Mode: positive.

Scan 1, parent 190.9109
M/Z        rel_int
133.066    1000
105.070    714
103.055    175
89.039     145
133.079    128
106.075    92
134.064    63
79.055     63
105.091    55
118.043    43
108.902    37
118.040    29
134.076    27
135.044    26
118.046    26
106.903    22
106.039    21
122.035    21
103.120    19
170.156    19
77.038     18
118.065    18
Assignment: No confident match or formula. Elutes at 1011 s.

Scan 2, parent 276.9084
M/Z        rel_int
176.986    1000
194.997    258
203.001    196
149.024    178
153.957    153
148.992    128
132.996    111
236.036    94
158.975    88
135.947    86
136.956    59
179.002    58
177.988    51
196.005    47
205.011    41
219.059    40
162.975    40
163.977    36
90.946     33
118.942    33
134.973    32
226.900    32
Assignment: Probably not a sample metabolite as such: iron adduct ion, FeC6H5O7S+. Estimated probability 0.78. Elutes at 1044 s.

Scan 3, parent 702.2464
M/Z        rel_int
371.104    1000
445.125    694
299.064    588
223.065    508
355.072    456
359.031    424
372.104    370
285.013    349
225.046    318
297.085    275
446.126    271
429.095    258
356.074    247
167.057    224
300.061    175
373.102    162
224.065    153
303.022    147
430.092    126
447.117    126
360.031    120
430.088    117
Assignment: Likely siloxane background ion. Estimated probability 0.95. Elutes at 928 s.

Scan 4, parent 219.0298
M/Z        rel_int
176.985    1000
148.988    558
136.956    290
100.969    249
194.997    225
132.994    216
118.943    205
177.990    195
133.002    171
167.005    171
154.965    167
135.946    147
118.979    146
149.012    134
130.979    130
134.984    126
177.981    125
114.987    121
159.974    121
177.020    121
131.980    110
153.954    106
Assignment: Likely inorganic or metal-containing ion. This scan alone may not settle the call. Estimated probability 0.78. Elutes at 1061 s.

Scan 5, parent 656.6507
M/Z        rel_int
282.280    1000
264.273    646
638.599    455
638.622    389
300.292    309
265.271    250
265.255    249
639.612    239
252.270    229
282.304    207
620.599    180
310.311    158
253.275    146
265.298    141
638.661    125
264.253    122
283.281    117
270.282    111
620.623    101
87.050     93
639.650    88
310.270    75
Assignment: Losses from the precursor: 2 H2O to 620.623. Elutes at 949 s.

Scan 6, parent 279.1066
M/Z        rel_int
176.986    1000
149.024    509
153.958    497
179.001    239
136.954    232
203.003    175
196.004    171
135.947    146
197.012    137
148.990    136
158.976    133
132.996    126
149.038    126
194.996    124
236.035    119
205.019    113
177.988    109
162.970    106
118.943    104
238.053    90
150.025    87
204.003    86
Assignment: Likely metal adduct ion. Estimated probability 0.54. Elutes at 1057 s.

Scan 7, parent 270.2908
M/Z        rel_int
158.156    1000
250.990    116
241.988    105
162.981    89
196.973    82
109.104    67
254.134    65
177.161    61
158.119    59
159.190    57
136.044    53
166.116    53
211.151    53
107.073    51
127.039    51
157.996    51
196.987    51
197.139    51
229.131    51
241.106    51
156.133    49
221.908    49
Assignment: No confident match or formula. Elutes at 925 s.

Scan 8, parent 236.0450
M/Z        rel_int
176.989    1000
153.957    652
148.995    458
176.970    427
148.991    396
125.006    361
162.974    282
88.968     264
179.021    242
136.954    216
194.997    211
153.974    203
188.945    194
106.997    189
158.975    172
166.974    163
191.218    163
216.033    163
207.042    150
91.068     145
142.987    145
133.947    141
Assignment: Losses from the precursor: C3H9N to 176.970. Elutes at 1067 s.
